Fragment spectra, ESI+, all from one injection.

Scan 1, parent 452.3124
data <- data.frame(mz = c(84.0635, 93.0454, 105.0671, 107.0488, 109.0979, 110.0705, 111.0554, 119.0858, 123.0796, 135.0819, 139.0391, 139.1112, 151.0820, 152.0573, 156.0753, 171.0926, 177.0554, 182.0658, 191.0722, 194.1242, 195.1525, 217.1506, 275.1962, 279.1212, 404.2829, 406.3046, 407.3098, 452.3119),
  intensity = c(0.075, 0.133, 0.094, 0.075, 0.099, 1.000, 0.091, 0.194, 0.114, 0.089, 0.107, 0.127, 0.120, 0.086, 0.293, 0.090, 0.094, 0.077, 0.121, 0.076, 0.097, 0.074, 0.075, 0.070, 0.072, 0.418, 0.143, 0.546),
  ion = c(NA, "C5H5N2+", NA, "C7H7O+", NA, "C5H8N3+", "C5H7N2O+", "C9H11+", "C8H11O+", NA, "C7H7O3+", "C9H15O+", NA, NA, NA, "C11H11N2+", "C10H9O3+", NA, "C14H9N+•", NA, NA, NA, "C13H27N2O4+", NA, NA, "C23H40N3O3+ (loss of CH2O2)", NA, "precursor"))
-> Ion formula probably C24H42N3O5+. tR 285 s.
Ranked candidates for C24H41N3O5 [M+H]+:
  O=C(O)CCCCCCCCCCCCCCCCC(=O)NC(Cc1cnc[nH]1)C(=O)O (in silico), p=20%
  other, p=80%

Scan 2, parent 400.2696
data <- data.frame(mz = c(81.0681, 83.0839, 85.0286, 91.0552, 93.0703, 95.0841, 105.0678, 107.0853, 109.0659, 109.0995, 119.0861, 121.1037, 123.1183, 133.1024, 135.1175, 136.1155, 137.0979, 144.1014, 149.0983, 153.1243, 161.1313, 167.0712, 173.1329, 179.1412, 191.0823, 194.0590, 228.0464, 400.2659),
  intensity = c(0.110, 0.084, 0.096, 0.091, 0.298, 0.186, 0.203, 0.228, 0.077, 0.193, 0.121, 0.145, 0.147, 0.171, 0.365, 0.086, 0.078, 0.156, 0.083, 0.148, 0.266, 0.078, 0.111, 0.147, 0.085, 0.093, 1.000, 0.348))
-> Ion formula probably C21H38NO6+. A better scan would help confirm this. tR 286 s.

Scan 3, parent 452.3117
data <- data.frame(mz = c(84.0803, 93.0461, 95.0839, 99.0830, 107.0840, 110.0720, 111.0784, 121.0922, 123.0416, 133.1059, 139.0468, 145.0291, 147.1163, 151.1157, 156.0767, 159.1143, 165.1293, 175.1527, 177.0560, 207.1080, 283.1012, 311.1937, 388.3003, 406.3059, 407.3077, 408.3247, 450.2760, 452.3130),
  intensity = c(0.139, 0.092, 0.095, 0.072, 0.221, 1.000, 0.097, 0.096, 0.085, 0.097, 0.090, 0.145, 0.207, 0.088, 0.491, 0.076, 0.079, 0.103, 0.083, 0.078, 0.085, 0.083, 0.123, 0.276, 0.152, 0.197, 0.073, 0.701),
  ion = c("C5H10N+", NA, NA, NA, NA, "C5H8N3+", NA, NA, NA, NA, NA, "C9H5O2+", "C11H15+", NA, "C6H10N3O2+", NA, NA, NA, NA, NA, NA, NA, NA, "C23H40N3O3+ (loss of CH2O2)", NA, NA, NA, "precursor"))
-> Ion C24H42N3O5+, likely [M+H]+ of C24H41N3O5; structure open. tR 290 s.
Ranked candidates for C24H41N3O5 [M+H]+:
  O=C(O)CCCCCCCCCCCCCCCCC(=O)NC(Cc1cnc[nH]1)C(=O)O (in silico), p=11%
  other, p=89%

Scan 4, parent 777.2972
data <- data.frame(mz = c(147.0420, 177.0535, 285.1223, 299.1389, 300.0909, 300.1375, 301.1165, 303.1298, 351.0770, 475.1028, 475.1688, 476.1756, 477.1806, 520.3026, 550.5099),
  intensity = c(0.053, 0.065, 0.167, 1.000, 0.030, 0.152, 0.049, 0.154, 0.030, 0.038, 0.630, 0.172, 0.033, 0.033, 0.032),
  ion = c(NA, NA, "C16H17N2O3+", "C17H19N2O3+", NA, "C21H18NO+", "C16H17N2O4+", NA, NA, NA, NA, "C20H30NO12+", NA, NA, NA))
-> Ion C39H45N4O13+, likely [M+H]+ of C39H44N4O13; structure open. tR 292 s.

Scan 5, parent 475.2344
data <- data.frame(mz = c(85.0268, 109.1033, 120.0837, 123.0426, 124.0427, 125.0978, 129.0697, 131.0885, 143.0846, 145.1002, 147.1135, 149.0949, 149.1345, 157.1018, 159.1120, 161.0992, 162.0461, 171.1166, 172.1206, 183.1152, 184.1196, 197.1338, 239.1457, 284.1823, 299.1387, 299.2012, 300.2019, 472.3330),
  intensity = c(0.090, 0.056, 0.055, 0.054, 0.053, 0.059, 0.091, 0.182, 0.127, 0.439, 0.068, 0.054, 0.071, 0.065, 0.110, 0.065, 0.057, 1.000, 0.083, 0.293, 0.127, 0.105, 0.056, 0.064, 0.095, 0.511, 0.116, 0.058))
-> Precursor loses C6H8O6 to 299.2012. Small ions: 171.1166 C13H15+, 157.1018 C12H13+, 129.0697 C10H9+. tR 293 s.

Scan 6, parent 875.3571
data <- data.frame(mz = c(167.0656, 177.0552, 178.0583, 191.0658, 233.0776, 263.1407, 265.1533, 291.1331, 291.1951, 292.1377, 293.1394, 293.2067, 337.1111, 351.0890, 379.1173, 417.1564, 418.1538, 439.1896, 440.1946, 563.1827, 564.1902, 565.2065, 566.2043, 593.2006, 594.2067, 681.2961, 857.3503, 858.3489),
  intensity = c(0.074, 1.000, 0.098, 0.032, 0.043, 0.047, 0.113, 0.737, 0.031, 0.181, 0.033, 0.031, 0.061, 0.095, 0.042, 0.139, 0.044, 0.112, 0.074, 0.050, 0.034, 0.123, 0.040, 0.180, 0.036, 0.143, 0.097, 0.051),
  ion = c("C4H11N2O5+", "C10H9O3+", NA, NA, "C8H13N2O6+", NA, "C14H21N2O3+", "C15H19N2O4+", NA, NA, NA, NA, "C13H21O10+", "C8H19N2O13+", NA, NA, "C14H28NO13+", NA, NA, "C33H27N2O7+", NA, "C31H33O10+", NA, NA, NA, "C43H41N2O6+", "C46H53N2O14+ (loss of H2O)", NA))
-> Ion formula probably C46H55N2O15+. tR 294 s.

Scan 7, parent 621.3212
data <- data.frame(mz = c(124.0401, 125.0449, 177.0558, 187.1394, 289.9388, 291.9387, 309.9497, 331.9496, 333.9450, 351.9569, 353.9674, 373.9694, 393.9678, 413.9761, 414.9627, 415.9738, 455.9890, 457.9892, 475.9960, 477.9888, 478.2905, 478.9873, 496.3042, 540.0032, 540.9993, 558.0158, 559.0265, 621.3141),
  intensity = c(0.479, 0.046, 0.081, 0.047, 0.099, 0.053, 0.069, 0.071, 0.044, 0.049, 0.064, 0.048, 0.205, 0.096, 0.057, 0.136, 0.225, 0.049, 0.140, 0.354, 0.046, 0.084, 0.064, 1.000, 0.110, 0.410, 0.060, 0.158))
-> Ion formula probably C29H45N6O9+. A better scan would help confirm this. Much of the strong signal is not assigned to this ion. tR 294 s.

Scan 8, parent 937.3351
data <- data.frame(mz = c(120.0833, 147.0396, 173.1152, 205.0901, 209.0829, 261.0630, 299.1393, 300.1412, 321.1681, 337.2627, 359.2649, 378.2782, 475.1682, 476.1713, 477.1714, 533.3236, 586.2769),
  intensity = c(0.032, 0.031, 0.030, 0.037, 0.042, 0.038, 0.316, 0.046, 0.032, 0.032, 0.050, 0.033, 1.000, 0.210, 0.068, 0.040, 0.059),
  ion = c(NA, NA, NA, NA, "C12H9N4+", NA, "C17H19N2O3+", NA, NA, NA, "C17H35N4O4+", NA, NA, NA, NA, NA, NA))
-> [M+H]+ of C45H52N4O18; a weak lead is Bilirubin diglucuronide, C=CC1=C(C)C(=Cc2[nH]c(Cc3[nH]c(C=C4NC(=O)C(C)=C4C=C)c(C)c3CCC(=O)OC3OC(C(=O)O)C(O)C(O)C3O)c(CCC(=O)OC3OC(C(=O)O)C(O)C(O)C3O)c2C)NC1=O or something close to it. Class: Tetrapyrroles and derivatives. tR 301 s.
Ranked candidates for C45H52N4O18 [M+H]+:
  Bilirubin diglucuronide, C=CC1=C(C)C(=Cc2[nH]c(Cc3[nH]c(C=C4NC(=O)C(C)=C4C=C)c(C)c3CCC(=O)OC3OC(C(=O)O)C(O)C(O)C3O)c(CCC(=O)OC3OC(C(=O)O)C(O)C(O)C3O)c2C)NC1=O, p=30%
  C=CC1=C(C)C(OC(=O)C2OC(O)C(O)C(O)C2O)=NC1=Cc1[nH]c(Cc2[nH]c(C=C3N=C(OC(=O)C4OC(O)C(O)C(O)C4O)C(C=C)=C3C)c(C)c2CCC(=O)O)c(CCC(=O)O)c1C, p=4%
  other, p=66%

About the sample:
Sample origin: Mus musculus
Mass spectrometer: maXis
Preparation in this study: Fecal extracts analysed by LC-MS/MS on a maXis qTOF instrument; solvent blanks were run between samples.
Sample metadata: material: feces; method: maXis qTOF, LC-MS/MS; treatment: antibiotics (ampicillin, vancomycin, neomycin, metronidazole) and bile acid gavage; time: week 2, t=0
Data set: Antibiotic Mice Gavage Fecal Longitudinal Study
